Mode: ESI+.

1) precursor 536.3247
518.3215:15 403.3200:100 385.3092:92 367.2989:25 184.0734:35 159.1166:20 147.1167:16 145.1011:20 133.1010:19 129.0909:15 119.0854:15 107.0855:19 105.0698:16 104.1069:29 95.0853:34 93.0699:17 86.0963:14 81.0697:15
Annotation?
Small ions: 159.1166 C12H15+, 147.1167 C11H15+, 145.1011 C11H13+, 133.1010 C10H13+, 129.0909 C7H13O2+, 119.0854 C9H11+, 107.0855 C8H11+, 105.0698 C8H9+, 104.1069 C5H14NO+, 95.0853 C7H11+, 93.0699 C7H9+, 86.0963 C5H12N+, 81.0697 C6H9+. Candidate ion formulas, none certain: C26H52NO6P2+ (96% of fragment height). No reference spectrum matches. tR 372 s.

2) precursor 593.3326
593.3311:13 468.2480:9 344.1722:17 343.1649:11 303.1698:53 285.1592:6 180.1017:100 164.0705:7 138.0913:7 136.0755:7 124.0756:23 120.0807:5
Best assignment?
[M+H]+ of C33H44N4O6, probably Urobilinogen, CCC1=C(C)C(Cc2[nH]c(Cc3[nH]c(CC4NC(=O)C(C)=C4CC)c(C)c3CCC(=O)O)c(CCC(=O)O)c2C)NC1=O. Class: Tetrapyrroles and derivatives. tR 367 s.
Candidates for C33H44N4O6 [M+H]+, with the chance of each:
- Urobilinogen, CCC1=C(C)C(Cc2[nH]c(Cc3[nH]c(CC4NC(=O)C(C)=C4CC)c(C)c3CCC(=O)O)c(CCC(=O)O)c2C)NC1=O (0.71)
- CCC1=C(C)C(Cc2[nH]c(Cc3[nH]c(CC4NC(=O)C(CC)=C4C)c(C)c3CCC(=O)O)c(CCC(=O)O)c2C)NC1=O (0.06)
- something else (0.23)
Assigned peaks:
- 120.0807 C8H10N+
- 124.0756 C7H10NO+
- 136.0755 C8H10NO+
- 138.0913 C8H12NO+
- 164.0705 C9H10NO2+
- 180.1017 C10H14NO2+
- 285.1592 C17H21N2O2+
- 303.1698 C17H23N2O3+
- 343.1649 C19H23N2O4+
- 344.1722 C19H24N2O4+•
- 468.2480 C26H34N3O5+
- 593.3311 C33H45N4O6+ (precursor)

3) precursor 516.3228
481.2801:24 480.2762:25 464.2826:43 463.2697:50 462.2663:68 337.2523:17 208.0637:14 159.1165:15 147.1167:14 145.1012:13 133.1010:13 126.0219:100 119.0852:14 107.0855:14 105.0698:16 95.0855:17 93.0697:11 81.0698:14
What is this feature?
Small ions: 159.1165 C12H15+, 147.1167 C11H15+, 145.1012 C11H13+, 133.1010 C10H13+, 119.0852 C9H11+, 107.0855 C8H11+, 105.0698 C8H9+, 95.0855 C7H11+, 93.0697 C7H9+, 81.0698 C6H9+. No formula scored well. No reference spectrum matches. tR 369 s.

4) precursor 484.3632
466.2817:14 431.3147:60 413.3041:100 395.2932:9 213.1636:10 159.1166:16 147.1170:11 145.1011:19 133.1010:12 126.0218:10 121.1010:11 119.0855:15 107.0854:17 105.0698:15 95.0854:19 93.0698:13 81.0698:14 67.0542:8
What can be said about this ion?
C27H50NO6+; most likely C27H46O6 as [M+NH4]+. No structure assigned. Class: Steroids and steroid derivatives. tR 373 s.
Candidates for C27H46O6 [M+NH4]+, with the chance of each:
- CC(CCC(O)C(C)C(=O)O)C1CCC2C3C(O)CC4CC(O)CCC4(C)C3CC(O)C12C (0.16)
- CC(CCCC(CO)C(=O)O)C1CCC2C3C(O)CC4CC(O)CCC4(C)C3CC(O)C12C (0.15)
- CC(CC(O)CC(C)C1CCC2C3C(O)CC4CC(O)CCC4(C)C3CC(O)C12C)C(=O)O (0.09)
- CC(CCCC(C)C1CCC2C3C(O)C(O)C4CC(O)CCC4(C)C3CC(O)C12C)C(=O)O (0.04)
- CC(CCC(O)C(C)C1CCC2C3C(O)CC4CC(O)CCC4(C)C3CC(O)C12C)C(=O)O (0.03)
- something else (0.53)
Assigned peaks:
- 67.0542 C5H7+
- 81.0698 C6H9+
- 93.0698 C7H9+
- 95.0854 C7H11+
- 105.0698 C8H9+
- 107.0854 C8H11+
- 119.0855 C9H11+
- 121.1010 C9H13+
- 133.1010 C10H13+
- 145.1011 C11H13+
- 147.1170 C11H15+
- 159.1166 C12H15+
- 213.1636 C16H21+
- 395.2932 C27H39O2+ (H11NO4 lost)
- 413.3041 C27H41O3+ (H9NO3 lost)
- 431.3147 C27H43O4+ (2 H2O + NH3 lost)

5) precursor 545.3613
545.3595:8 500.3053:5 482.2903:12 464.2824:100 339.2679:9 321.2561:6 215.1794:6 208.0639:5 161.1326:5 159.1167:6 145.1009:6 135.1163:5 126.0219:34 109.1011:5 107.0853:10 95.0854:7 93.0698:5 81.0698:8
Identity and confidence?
C28H53N2O6S+; most likely C28H49NO6S as [M+NH4]+. No structure assigned. Class: Steroids and steroid derivatives. tR 377 s.
Candidates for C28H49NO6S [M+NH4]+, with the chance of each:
- CCOC1CCC2(C)C(C1)CC(O)C1C2CCC2(C)C(C(C)CCC(=O)NCCS(=O)(=O)O)CCC12 (0.07)
- CCOC1CC2CC(O)CCC2(C)C2CCC3(C)C(C(C)CCC(=O)NCCS(=O)(=O)O)CCC3C12 (0.06)
- CCOS(=O)(=O)CCNC(=O)CCC(C)C1CCC2C3C(O)CC4CC(O)CCC4(C)C3CCC12C (0.05)
- COC1CCC2(C)C(C1)CC(OC)C1C2CCC2(C)C(C(C)CCC(=O)NCCS(=O)(=O)O)CCC12 (0.03)
- something else (0.79)
Assigned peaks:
- 81.0698 C6H9+
- 93.0698 C7H9+
- 95.0854 C7H11+
- 107.0853 C8H11+
- 109.1011 C8H13+
- 126.0219 C2H8NO3S+
- 135.1163 C10H15+
- 145.1009 C11H13+
- 159.1167 C12H15+
- 161.1326 C12H17+
- 208.0639 C7H14NO4S+
- 215.1794 C16H23+
- 321.2561 C16H37N2O2S+
- 464.2824 C26H42NO4S+ (C2H11NO2 lost)
- 500.3053 C26H46NO6S+ (C2H7N lost)
- 545.3595 C28H53N2O6S+ (precursor)

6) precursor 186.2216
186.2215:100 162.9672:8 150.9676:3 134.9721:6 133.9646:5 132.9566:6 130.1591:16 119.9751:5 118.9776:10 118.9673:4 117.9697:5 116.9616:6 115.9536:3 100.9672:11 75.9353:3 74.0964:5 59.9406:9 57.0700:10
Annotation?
Composition C12H28N+; not identified further. tR 379 s.

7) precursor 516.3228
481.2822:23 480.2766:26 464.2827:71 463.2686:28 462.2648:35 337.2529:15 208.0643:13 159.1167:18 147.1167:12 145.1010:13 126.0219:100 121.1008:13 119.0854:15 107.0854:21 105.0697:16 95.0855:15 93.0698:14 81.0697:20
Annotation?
Small ions: 159.1167 C12H15+, 147.1167 C11H15+, 145.1010 C11H13+, 121.1008 C9H13+, 119.0854 C9H11+, 107.0854 C8H11+, 105.0697 C8H9+, 95.0855 C7H11+, 93.0698 C7H9+, 81.0697 C6H9+. No formula scored well. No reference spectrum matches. tR 381 s.

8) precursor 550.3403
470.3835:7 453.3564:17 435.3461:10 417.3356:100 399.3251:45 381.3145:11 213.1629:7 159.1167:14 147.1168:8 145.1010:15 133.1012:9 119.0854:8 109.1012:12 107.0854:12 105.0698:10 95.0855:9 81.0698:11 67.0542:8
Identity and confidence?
Composition C27H52NO8S+; not identified further. tR 375 s.

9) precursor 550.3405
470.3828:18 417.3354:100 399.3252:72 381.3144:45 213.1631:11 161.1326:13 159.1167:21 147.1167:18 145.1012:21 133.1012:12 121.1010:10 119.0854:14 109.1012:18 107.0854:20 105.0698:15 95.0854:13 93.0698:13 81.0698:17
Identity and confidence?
Composition C27H52NO8S+; not identified further. Class: Steroids and steroid derivatives. tR 379 s.
Assigned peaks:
- 81.0698 C6H9+
- 93.0698 C7H9+
- 95.0854 C7H11+
- 105.0698 C8H9+
- 107.0854 C8H11+
- 109.1012 C8H13+
- 119.0854 C9H11+
- 121.1010 C9H13+
- 133.1012 C10H13+
- 145.1012 C11H13+
- 147.1167 C11H15+
- 159.1167 C12H15+
- 161.1326 C12H17+
- 213.1631 C16H21+
- 470.3828 C27H52NO5+ (SO3 lost)

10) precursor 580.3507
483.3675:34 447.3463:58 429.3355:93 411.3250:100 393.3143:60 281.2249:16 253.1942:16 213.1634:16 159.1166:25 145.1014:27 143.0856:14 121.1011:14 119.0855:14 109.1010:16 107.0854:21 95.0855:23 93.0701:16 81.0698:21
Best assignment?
C28H54NO9S+; most likely C28H50O9S as [M+NH4]+. No structure assigned. Class: Steroids and steroid derivatives. tR 366 s.
Assigned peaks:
- 81.0698 C6H9+
- 93.0701 C7H9+
- 95.0855 C7H11+
- 107.0854 C8H11+
- 109.1010 C8H13+
- 119.0855 C9H11+
- 121.1011 C9H13+
- 143.0856 C11H11+
- 145.1014 C11H13+
- 159.1166 C12H15+
- 213.1634 C16H21+
- 253.1942 C19H25+
- 281.2249 C21H29+
- 483.3675 C28H51O6+ (H3NO3S lost)

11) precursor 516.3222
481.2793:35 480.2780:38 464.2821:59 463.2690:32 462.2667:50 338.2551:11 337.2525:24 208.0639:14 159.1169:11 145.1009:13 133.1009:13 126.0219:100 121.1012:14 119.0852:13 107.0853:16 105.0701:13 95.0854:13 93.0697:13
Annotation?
Small ions: 159.1169 C12H15+, 145.1009 C11H13+, 133.1009 C10H13+, 121.1012 C9H13+, 119.0852 C9H11+, 107.0853 C8H11+, 105.0701 C8H9+, 95.0854 C7H11+, 93.0697 C7H9+. No formula scored well. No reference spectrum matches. tR 378 s.

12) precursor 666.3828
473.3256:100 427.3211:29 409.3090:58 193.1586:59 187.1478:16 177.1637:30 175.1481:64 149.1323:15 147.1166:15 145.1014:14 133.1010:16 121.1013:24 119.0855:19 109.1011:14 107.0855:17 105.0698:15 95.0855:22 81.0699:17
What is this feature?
C35H56NO11+; most likely C35H52O11 as [M+NH4]+. No structure assigned. tR 377 s.
Assigned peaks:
- 81.0699 C6H9+
- 95.0855 C7H11+
- 105.0698 C8H9+
- 107.0855 C8H11+
- 109.1011 C8H13+
- 119.0855 C9H11+
- 121.1013 C9H13+
- 133.1010 C10H13+
- 145.1014 C11H13+
- 147.1166 C11H15+
- 149.1323 C11H17+
- 175.1481 C13H19+
- 177.1637 C13H21+
- 187.1478 C14H19+
- 193.1586 C13H21O+
- 409.3090 C28H41O2+
- 427.3211 C28H43O3+
- 473.3256 C29H45O5+

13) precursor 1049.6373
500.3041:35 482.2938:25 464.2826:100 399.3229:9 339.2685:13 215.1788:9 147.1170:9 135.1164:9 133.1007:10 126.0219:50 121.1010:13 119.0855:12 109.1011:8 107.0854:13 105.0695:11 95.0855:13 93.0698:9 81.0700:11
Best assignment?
Small ions: 147.1170 C11H15+, 135.1164 C10H15+, 133.1007 C10H13+, 121.1010 C9H13+, 119.0855 C9H11+, 109.1011 C8H13+, 107.0854 C8H11+, 105.0695 C8H9+, 95.0855 C7H11+, 93.0698 C7H9+, 81.0700 C6H9+. No formula scored well. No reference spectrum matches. tR 378 s.

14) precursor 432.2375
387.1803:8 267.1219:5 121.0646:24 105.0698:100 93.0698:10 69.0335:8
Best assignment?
Ion formula probably C24H34NO6+. tR 376 s.
Assigned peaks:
- 69.0335 C4H5O+
- 93.0698 C7H9+
- 105.0698 C8H9+
- 121.0646 C8H9O+
- 267.1219 C14H19O5+
- 387.1803 C22H27O6+ (C2H7N lost)

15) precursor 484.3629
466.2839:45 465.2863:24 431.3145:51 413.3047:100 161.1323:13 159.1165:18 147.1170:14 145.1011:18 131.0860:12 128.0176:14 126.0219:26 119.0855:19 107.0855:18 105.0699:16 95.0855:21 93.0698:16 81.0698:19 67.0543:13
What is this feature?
Tentatively CC(CCC(O)C(C)C(=O)O)C1CCC2C3C(O)CC4CC(O)CCC4(C)C3CC(O)C12C or a related isomer (C27H46O6, [M+NH4]+). Class: Steroids and steroid derivatives. tR 377 s.
Candidates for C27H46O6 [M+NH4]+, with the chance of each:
- CCC1C(O)C2C(CC(O)C3(C)C(C(C)CC(CO)C(=O)O)CCC23)C2(C)CCC(O)CC12 (0.12)
- CC(CCC(O)C(C)C(=O)O)C1CCC2C3C(O)CC4CC(O)CCC4(C)C3CC(O)C12C (0.09)
- CC(CCC(=O)OCC(O)CO)C1CCC2C3CCC4CC(O)CCC4(C)C3CC(O)C12C (in silico) (0.05)
- CC(CCC(O)C(C)C(=O)O)C1CCC2C3CC(O)C4CC(O)CCC4(C)C3CC(O)C12C (0.04)
- something else (0.70)
Assigned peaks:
- 67.0543 C5H7+
- 81.0698 C6H9+
- 93.0698 C7H9+
- 95.0855 C7H11+
- 105.0699 C8H9+
- 107.0855 C8H11+
- 119.0855 C9H11+
- 131.0860 C10H11+
- 145.1011 C11H13+
- 147.1170 C11H15+
- 159.1165 C12H15+
- 161.1323 C12H17+
- 413.3047 C27H41O3+ (H9NO3 lost)
- 431.3145 C27H43O4+ (2 H2O + NH3 lost)

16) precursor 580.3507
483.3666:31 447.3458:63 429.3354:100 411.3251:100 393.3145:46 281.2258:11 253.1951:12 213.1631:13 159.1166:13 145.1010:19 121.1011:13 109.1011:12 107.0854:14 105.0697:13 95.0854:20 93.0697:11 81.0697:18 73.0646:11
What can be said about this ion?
C28H54NO9S+; most likely C28H50O9S as [M+NH4]+. No structure assigned. tR 362 s.

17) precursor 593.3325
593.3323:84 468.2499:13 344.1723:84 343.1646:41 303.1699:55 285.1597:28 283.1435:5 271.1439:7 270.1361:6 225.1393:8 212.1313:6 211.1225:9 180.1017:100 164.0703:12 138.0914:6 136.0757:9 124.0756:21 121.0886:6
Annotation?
Tentatively Urobilinogen, CCC1=C(C)C(Cc2[nH]c(Cc3[nH]c(CC4NC(=O)C(C)=C4CC)c(C)c3CCC(=O)O)c(CCC(=O)O)c2C)NC1=O (C33H44N4O6, [M+H]+). Class: Tetrapyrroles and derivatives. tR 371 s.
Candidates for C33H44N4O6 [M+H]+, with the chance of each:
- Urobilinogen, CCC1=C(C)C(Cc2[nH]c(Cc3[nH]c(CC4NC(=O)C(C)=C4CC)c(C)c3CCC(=O)O)c(CCC(=O)O)c2C)NC1=O (0.69)
- CCC1=C(C)C(Cc2[nH]c(Cc3[nH]c(CC4NC(=O)C(CC)=C4C)c(C)c3CCC(=O)O)c(CCC(=O)O)c2C)NC1=O (0.06)
- something else (0.25)
Assigned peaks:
- 124.0756 C7H10NO+
- 136.0757 C8H10NO+
- 138.0914 C8H12NO+
- 164.0703 C9H10NO2+
- 180.1017 C10H14NO2+
- 211.1225 C14H15N2+
- 225.1393 C15H17N2+
- 271.1439 C16H19N2O2+
- 283.1435 C17H19N2O2+
- 285.1597 C17H21N2O2+
- 303.1699 C17H23N2O3+
- 343.1646 C19H23N2O4+
- 344.1723 C19H24N2O4+•
- 468.2499 C26H34N3O5+
- 593.3323 C33H45N4O6+ (precursor)

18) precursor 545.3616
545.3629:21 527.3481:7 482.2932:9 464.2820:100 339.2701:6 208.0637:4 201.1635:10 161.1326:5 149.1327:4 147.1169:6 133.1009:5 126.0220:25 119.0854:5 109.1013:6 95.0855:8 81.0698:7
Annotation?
C28H53N2O6S+; most likely C28H49NO6S as [M+NH4]+. No structure assigned. Class: Steroids and steroid derivatives. tR 373 s.
Candidates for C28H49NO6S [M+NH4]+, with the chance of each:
- CCOC1CCC2(C)C(C1)CC(O)C1C2CCC2(C)C(C(C)CCC(=O)NCCS(=O)(=O)O)CCC12 (0.07)
- CCOC1CC2CC(O)CCC2(C)C2CCC3(C)C(C(C)CCC(=O)NCCS(=O)(=O)O)CCC3C12 (0.06)
- CCOS(=O)(=O)CCNC(=O)CCC(C)C1CCC2C3C(O)CC4CC(O)CCC4(C)C3CCC12C (0.05)
- COC1CCC2(C)C(C1)CC(OC)C1C2CCC2(C)C(C(C)CCC(=O)NCCS(=O)(=O)O)CCC12 (0.03)
- something else (0.79)
Assigned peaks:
- 81.0698 C6H9+
- 95.0855 C7H11+
- 109.1013 C8H13+
- 119.0854 C9H11+
- 126.0220 C2H8NO3S+
- 133.1009 C10H13+
- 147.1169 C11H15+
- 149.1327 C11H17+
- 161.1326 C12H17+
- 201.1635 C15H21+
- 208.0637 C7H14NO4S+
- 339.2701 C21H39OS+
- 464.2820 C26H42NO4S+ (C2H11NO2 lost)
- 482.2932 C26H44NO5S+ (C2H9NO lost)
- 545.3629 C28H53N2O6S+ (precursor)

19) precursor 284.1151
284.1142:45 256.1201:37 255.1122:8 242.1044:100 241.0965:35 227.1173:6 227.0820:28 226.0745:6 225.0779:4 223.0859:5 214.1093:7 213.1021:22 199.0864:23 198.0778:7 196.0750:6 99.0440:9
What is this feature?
Ion formula probably C14H14N5O2+. This scan alone may not settle the call. tR 378 s.

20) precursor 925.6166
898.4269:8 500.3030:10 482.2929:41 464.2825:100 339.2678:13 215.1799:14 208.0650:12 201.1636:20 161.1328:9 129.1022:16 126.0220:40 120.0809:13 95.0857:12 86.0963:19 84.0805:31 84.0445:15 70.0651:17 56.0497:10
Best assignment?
Small ions: 161.1328 C12H17+, 129.1022 C6H13N2O+, 120.0809 C8H10N+, 95.0857 C7H11+, 86.0963 C5H12N+, 84.0805 C5H10N+, 84.0445 C4H6NO+, 70.0651 C4H8N+, 56.0497 C3H6N+. No formula scored well. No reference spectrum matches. tR 373 s.

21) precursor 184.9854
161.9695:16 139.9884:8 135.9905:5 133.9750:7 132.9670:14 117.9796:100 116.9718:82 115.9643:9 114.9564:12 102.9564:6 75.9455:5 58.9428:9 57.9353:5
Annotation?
Likely inorganic or metal-containing ion. tR 374 s.

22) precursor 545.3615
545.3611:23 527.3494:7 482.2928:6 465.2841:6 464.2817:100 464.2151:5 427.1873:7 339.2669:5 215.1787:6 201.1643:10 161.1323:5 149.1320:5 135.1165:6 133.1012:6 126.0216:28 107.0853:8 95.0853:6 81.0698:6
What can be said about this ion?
C28H53N2O6S+; most likely C28H49NO6S as [M+NH4]+. No structure assigned. Class: Steroids and steroid derivatives. tR 369 s.
Candidates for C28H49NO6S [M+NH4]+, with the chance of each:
- CCOC1CCC2(C)C(C1)CC(O)C1C2CCC2(C)C(C(C)CCC(=O)NCCS(=O)(=O)O)CCC12 (0.07)
- CCOC1CC2CC(O)CCC2(C)C2CCC3(C)C(C(C)CCC(=O)NCCS(=O)(=O)O)CCC3C12 (0.06)
- CCOS(=O)(=O)CCNC(=O)CCC(C)C1CCC2C3C(O)CC4CC(O)CCC4(C)C3CCC12C (0.05)
- COC1CCC2(C)C(C1)CC(OC)C1C2CCC2(C)C(C(C)CCC(=O)NCCS(=O)(=O)O)CCC12 (0.03)
- something else (0.79)
Assigned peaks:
- 81.0698 C6H9+
- 95.0853 C7H11+
- 107.0853 C8H11+
- 126.0216 C2H8NO3S+
- 133.1012 C10H13+
- 135.1165 C10H15+
- 149.1320 C11H17+
- 161.1323 C12H17+
- 201.1643 C15H21+
- 215.1787 C16H23+
- 464.2817 C26H42NO4S+ (C2H11NO2 lost)
- 482.2928 C26H44NO5S+ (C2H9NO lost)
- 527.3494 C28H51N2O5S+ (H2O lost)
- 545.3611 C28H53N2O6S+ (precursor)

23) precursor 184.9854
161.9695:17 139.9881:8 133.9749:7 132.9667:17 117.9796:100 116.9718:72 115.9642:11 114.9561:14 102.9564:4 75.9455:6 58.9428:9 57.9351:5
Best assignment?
Likely inorganic or metal-containing ion. tR 361 s.

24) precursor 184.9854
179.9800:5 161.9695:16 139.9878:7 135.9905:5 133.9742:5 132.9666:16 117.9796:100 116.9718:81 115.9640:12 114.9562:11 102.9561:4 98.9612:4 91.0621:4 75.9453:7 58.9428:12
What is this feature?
Likely inorganic or metal-containing ion. tR 366 s.

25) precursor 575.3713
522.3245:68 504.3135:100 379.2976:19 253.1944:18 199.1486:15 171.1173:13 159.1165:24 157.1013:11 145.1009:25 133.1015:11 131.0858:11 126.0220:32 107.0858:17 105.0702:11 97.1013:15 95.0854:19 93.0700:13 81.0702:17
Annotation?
Tentatively CC(CCCC(C)C1CCC2C3C(O)CC4CC(O)CCC4(C)C3CC(O)C12C)C(=O)NCCS(=O)(=O)O or a related isomer (C29H51NO7S, [M+NH4]+). Class: Steroids and steroid derivatives. tR 382 s.
Candidates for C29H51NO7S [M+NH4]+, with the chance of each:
- CC(CCCC(C)C1CCC2C3C(O)CC4CC(O)CCC4(C)C3CC(O)C12C)C(=O)NCCS(=O)(=O)O (0.27)
- CC(CCCC(C)C1CCC2C3C(O)CC4CC(O)CC(O)C4(C)C3CCC12C)C(=O)NCCS(=O)(=O)O (0.03)
- something else (0.70)
Assigned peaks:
- 81.0702 C6H9+
- 93.0700 C7H9+
- 95.0854 C7H11+
- 97.1013 C7H13+
- 105.0702 C8H9+
- 107.0858 C8H11+
- 126.0220 C2H8NO3S+
- 131.0858 C10H11+
- 133.1015 C10H13+
- 145.1009 C11H13+
- 157.1013 C12H13+
- 159.1165 C12H15+
- 171.1173 C13H15+
- 199.1486 C15H19+
- 253.1944 C19H25+
- 504.3135 C29H46NO4S+ (H9NO3 lost)
- 522.3245 C29H48NO5S+ (2 H2O + NH3 lost)

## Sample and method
Organism or sample type: Mus musculus
MS platform: Q Exactive
Genotype: wild type
Material: gallbladder
Extract: 70% methanol
Study: BAAT knockout mouse metabolome
